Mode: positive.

Spectrum(spectrum="F1", pepmass=363.2198, charge_state="1+", mz=[55.018, 57.070, 71.086, 73.029, 83.022, 85.101, 105.000, 177.022, 194.995], intensity=[13, 51, 48, 100, 7, 35, 79, 15, 3], assignment=["C3H3O+", "C4H9+", "C5H11+", "C3H5O2+", "", "C6H13+", "C3H5O2S+", "C6H9O4S+", ""])
ID: Tentative composition C18H35O5S+. Observed at 388 s.
Ranked candidates for C18H34O5S [M+H]+: 0.17 CCCCCCCCCCCCOC(=O)CCS(=O)CCC(=O)O (in silico); 0.83 none of these

Spectrum(spectrum="F2", pepmass=424.3628, charge_state="1+", mz=[57.070, 71.086, 80.948, 85.101, 89.060, 111.116, 133.086, 177.112, 348.871, 407.341], intensity=[8, 11, 7, 21, 100, 5, 37, 6, 5, 17], assignment=["C4H9+", "C5H11+", "", "C6H13+", "", "C8H15+", "", "", "", ""])
ID: Likely Laureth-5, CCCCCCCCCCCCOCCOCCOCCOCCOCCO or a close isomer (C22H46O6, [M+NH4]+). Class: Organooxygen compounds. Observed at 419 s.
Ranked candidates for C22H46O6 [M+NH4]+: 0.73 Laureth-5, CCCCCCCCCCCCOCCOCCOCCOCCOCCO; 0.27 none of these

Spectrum(spectrum="F3", pepmass=162.1025, charge_state="1+", mz=[67.095, 88.013, 91.054, 109.893, 121.076, 122.071, 129.016, 152.823, 162.102], intensity=[2, 2, 10, 2, 3, 4, 2, 2, 100], assignment=["", "", "C7H7+", "", "C7H9N2+", "C6H8N3+", "", "", "C9H12N3+ (precursor)"])
ID: Tentative composition C9H12N3+. Observed at 577 s.

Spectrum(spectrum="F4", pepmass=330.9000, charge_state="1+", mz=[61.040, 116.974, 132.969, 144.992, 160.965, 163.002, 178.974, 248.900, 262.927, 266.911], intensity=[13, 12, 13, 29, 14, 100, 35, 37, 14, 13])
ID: Likely inorganic or metal-containing ion. Observed at 747 s.

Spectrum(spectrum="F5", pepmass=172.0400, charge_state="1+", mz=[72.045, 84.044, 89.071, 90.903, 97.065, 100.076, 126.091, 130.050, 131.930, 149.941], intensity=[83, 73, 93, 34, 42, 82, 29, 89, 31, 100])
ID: No confident match or formula. Observed at 490 s.

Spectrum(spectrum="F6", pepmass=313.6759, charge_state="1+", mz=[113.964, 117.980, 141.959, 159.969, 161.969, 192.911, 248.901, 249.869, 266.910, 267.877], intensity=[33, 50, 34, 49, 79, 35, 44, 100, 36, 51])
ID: Likely inorganic or metal-containing ion. Observed at 713 s.

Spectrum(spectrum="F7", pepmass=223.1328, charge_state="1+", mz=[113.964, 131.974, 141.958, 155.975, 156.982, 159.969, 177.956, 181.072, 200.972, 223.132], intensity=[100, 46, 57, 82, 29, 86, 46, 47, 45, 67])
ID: Tentative composition C13H19O3+. The call may need more than this one scan. Some main peaks are unassigned, so the spectrum may be mixed. Observed at 355 s.

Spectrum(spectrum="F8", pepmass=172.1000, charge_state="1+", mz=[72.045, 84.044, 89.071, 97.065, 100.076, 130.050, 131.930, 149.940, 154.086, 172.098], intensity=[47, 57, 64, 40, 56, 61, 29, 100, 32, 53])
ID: No confident match or formula. Observed at 475 s.

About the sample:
Organism: Homo sapiens
Instrument: Q Exactive
Preparation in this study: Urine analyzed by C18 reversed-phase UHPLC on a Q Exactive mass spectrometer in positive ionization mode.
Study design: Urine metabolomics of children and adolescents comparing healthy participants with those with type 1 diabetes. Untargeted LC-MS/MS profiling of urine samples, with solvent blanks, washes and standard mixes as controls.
Clinical group: healthy
Method: C18 RP-UHPLC positive mode, Q Exactive
Material: urine
Data set: SEED Grants - - Urine
